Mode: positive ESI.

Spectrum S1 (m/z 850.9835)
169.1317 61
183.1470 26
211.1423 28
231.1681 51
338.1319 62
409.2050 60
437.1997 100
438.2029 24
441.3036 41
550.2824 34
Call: Unknown. Observed at 5.2 min.

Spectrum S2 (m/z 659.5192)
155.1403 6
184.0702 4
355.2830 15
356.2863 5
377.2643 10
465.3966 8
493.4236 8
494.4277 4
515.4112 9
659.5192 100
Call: Best ion formula, uncertain: C39H72NaO6+. Observed at 9.8 min.
Peaks: m/z 659.5192 C39H72NaO6+ (precursor); m/z 493.4236 C31H57O4+ (C8H15NaO2 lost); m/z 377.2643 C21H38NaO4+; m/z 355.2830 C21H39O4+

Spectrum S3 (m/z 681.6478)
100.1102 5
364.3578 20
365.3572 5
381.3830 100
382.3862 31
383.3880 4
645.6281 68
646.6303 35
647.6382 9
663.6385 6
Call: [M+H]+ of C42H84N2O4; a weak lead is CCCCCCC(O)CCCCCCCCCCC(=O)NCCCCCCNC(=O)CCCCCCCCCCC(O)CCCCCC or something close to it. (p = 0.51). Observed at 9.6 min.
Peaks: m/z 663.6385 C42H83N2O3+ (H2O lost); m/z 645.6281 C42H81N2O2+ (2 H2O lost); m/z 381.3830 C24H49N2O+; m/z 364.3578 C24H46NO+
Structure candidates for C42H84N2O4 [M+H]+, most likely first: 0.51 CCCCCCC(O)CCCCCCCCCCC(=O)NCCCCCCNC(=O)CCCCCCCCCCC(O)CCCCCC; 0.04 CCCCCCCCC(O)CCCCCCCCC(=O)NCCCCCCNC(=O)CCCCCCCCC(O)CCCCCCCC; 0.45 something else

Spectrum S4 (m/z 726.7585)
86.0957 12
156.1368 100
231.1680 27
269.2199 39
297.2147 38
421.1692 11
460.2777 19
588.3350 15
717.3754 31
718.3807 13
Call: Small ions: 86.0957 C5H12N+. Observed at 5.2 min.

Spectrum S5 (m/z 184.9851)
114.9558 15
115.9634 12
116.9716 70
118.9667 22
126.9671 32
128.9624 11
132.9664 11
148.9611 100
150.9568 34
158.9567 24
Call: Reads as inorganic or metal-containing ion. (p = 0.80). Observed at 13.2 min.

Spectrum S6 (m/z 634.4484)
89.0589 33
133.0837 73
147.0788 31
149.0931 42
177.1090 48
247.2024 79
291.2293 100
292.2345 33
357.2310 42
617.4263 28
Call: Best ion formula, uncertain: C33H64NO10+. This scan alone may not settle the call. Some main peaks are unassigned, so the spectrum may be mixed. Observed at 7.6 min.

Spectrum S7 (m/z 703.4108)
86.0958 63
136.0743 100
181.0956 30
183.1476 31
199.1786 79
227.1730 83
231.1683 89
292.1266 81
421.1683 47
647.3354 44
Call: Small ions: 86.0958 C5H12N+. Observed at 5.1 min.

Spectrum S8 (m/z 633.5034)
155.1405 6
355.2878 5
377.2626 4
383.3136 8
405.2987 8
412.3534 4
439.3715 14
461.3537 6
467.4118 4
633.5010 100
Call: Ion formula C37H70NaO6+; adduct and structure open. This scan alone may not settle the call. Observed at 8.7 min.

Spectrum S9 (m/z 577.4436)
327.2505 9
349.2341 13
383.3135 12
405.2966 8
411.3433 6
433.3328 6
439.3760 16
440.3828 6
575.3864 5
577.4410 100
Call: Ion C33H62NaO6+, likely [M+Na]+ of C33H62O6; structure open. (p = 0.87). Observed at 11.7 min.
Peaks: m/z 577.4410 C33H62NaO6+ (precursor); m/z 411.3433 C23H48NaO4+ (C10H14O2 lost); m/z 405.2966 C23H42NaO4+ (C10H20O2 lost); m/z 349.2341 C19H34NaO4+

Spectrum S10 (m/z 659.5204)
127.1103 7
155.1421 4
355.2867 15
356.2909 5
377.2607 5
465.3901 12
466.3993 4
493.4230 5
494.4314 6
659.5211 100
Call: Ion formula C39H72NaO6+; adduct and structure open. Class: Glycerolipids. (p = 1.00). Observed at 9.8 min.
Peaks: m/z 659.5211 C39H72NaO6+ (precursor); m/z 155.1421 C10H19O+; m/z 127.1103 C8H15O+

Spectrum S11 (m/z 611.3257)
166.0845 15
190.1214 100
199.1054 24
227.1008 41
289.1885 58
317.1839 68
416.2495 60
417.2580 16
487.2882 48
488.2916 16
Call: Unknown. Observed at 5.4 min.

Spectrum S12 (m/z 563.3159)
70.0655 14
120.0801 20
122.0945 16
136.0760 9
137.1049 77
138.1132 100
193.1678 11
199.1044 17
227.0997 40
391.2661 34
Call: Small ions: 136.0760 C8H10NO+, 120.0801 C8H10N+, 70.0655 C4H8N+. Observed at 5.2 min.

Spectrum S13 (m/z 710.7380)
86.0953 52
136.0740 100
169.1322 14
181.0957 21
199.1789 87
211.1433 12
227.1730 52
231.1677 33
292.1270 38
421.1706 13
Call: Unknown. Observed at 5.1 min.

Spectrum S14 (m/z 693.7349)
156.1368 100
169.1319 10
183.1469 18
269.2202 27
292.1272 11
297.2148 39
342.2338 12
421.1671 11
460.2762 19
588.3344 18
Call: Unknown. Observed at 5.2 min.

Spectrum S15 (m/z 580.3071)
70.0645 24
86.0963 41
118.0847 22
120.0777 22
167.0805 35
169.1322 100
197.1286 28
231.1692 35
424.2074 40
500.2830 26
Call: Small ions: 86.0963 C5H12N+, 70.0645 C4H8N+. Observed at 5.2 min.

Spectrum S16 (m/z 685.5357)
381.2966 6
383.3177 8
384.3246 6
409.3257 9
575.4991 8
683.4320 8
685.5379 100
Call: Best ion formula, uncertain: C41H74NaO6+. Observed at 10.7 min.
Peaks: m/z 685.5379 C41H74NaO6+ (precursor); m/z 409.3257 C23H46NaO4+; m/z 381.2966 C21H42NaO4+

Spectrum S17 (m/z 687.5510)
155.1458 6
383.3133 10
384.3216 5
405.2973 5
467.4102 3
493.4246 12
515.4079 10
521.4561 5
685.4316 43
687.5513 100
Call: Ion formula C41H76NaO6+; adduct and structure open. Observed at 12.2 min.

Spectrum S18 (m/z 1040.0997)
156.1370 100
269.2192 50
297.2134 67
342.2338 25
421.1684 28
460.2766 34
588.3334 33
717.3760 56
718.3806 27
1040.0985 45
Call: Not annotated. Observed at 5.2 min.

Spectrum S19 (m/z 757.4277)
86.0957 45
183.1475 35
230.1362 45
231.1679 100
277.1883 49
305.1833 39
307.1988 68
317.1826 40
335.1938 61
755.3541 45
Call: Small ions: 86.0957 C5H12N+. Observed at 5.0 min.

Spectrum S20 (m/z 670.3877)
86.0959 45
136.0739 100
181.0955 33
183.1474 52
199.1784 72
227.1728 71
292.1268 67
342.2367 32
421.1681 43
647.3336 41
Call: Small ions: 86.0959 C5H12N+. Observed at 5.0 min.

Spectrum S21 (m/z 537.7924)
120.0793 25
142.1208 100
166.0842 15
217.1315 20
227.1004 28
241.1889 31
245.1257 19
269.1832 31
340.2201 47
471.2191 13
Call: Unknown. Observed at 4.9 min.

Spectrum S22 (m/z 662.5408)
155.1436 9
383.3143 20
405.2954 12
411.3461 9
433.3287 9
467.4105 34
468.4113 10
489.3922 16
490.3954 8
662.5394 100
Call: Unknown. Observed at 12.1 min.

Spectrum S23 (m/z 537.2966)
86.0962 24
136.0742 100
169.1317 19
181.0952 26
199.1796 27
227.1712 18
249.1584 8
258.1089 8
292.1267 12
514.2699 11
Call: Small ions: 86.0962 C5H12N+. Observed at 5.1 min.

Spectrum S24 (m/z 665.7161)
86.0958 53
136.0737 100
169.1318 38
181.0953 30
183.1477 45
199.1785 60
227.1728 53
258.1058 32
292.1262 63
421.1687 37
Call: Small ions: 86.0958 C5H12N+. Observed at 5.0 min.

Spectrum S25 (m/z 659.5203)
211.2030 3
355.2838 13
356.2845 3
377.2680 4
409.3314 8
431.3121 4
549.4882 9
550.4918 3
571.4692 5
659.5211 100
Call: Best ion formula, uncertain: C39H72NaO6+. Observed at 10.7 min.
Peaks: m/z 659.5211 C39H72NaO6+ (precursor); m/z 549.4882 C35H65O4+ (C4H7NaO2 lost); m/z 431.3121 C25H44NaO4+; m/z 409.3314 C25H45O4+; m/z 377.2680 C23H37O4+; m/z 355.2838 C21H39O4+

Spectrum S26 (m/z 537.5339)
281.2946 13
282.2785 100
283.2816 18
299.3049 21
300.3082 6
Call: [M+H]+ of C34H68N2O2; a weak lead is N-[2-(hexadecanoylamino)ethyl]hexadecanamide, CCCCCCCCCCCCCCCC(=O)NCCNC(=O)CCCCCCCCCCCCCCC or something close to it. (p = 0.68). Observed at 12.0 min.
Peaks: m/z 299.3049 C18H39N2O+; m/z 282.2785 C18H36NO+; m/z 281.2946 C18H37N2+
Structure candidates for C34H68N2O2 [M+H]+, most likely first: 0.68 N-[2-(hexadecanoylamino)ethyl]hexadecanamide, CCCCCCCCCCCCCCCC(=O)NCCNC(=O)CCCCCCCCCCCCCCC; 0.32 something else

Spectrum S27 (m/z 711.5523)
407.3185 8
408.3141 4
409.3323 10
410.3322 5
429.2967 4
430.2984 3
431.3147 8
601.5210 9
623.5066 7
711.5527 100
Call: Best ion formula, uncertain: C43H76NaO6+. This scan alone may not settle the call. Observed at 11.0 min.

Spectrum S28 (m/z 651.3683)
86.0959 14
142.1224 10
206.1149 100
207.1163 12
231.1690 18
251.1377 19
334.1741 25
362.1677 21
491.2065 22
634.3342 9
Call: Small ions: 142.1224 C8H16NO+, 86.0959 C5H12N+. Observed at 5.0 min.

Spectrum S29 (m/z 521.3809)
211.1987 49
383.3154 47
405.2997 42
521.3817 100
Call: Best ion formula, uncertain: C29H54NaO6+. Observed at 10.8 min.

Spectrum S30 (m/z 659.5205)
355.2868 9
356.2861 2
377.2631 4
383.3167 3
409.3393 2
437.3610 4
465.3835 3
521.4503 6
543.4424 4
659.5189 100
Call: Ion formula C39H72NaO6+; adduct and structure open. This scan alone may not settle the call. Observed at 10.4 min.

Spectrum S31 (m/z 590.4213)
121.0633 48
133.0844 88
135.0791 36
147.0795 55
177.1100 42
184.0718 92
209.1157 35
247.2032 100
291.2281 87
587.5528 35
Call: No confident match or formula. Observed at 7.7 min.

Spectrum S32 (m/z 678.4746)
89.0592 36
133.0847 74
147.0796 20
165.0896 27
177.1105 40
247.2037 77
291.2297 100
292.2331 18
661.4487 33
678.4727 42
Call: [M+NH4]+ of C35H64O11; a weak lead is CCCCCCCCCc1ccc(OCCOCCOCCOCCOCCOCCOCCOCCOCCOCCO)cc1 or something close to it. (p = 0.51). Observed at 7.6 min.
Peaks: m/z 678.4727 C35H68NO11+ (precursor); m/z 661.4487 C35H65O11+ (NH3 lost); m/z 291.2297 C19H31O2+; m/z 247.2037 C17H27O+; m/z 165.0896 C10H13O2+; m/z 147.0796 C10H11O+; m/z 133.0847 C6H13O3+; m/z 89.0592 C4H9O2+
Structure candidates for C35H64O11 [M+NH4]+, most likely first: 0.27 CCCCCCCCCc1ccc(OCCOCCOCCOCCOCCOCCOCCOCCOCCOCCO)cc1; 0.16 CCCCCCC(C)(C)c1ccc(OCCOCCOCCOCCOCCOCCOCCOCCOCCOCCO)cc1; 0.04 CC(C)CC(C)CC(C)c1ccc(OCCOCCOCCOCCOCCOCCOCCOCCOCCOCCO)cc1; 0.53 something else

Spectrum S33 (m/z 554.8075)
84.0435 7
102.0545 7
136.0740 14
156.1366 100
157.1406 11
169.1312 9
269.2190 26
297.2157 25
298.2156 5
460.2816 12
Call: Small ions: 102.0545 C4H8NO2+, 84.0435 C4H6NO+. Observed at 5.3 min.

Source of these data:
Source given for the study: food metagenome
Instrument: maXis
Sample: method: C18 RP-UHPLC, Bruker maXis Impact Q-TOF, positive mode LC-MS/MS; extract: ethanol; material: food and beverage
Study: Global Foodomics dataset 3500
Accession: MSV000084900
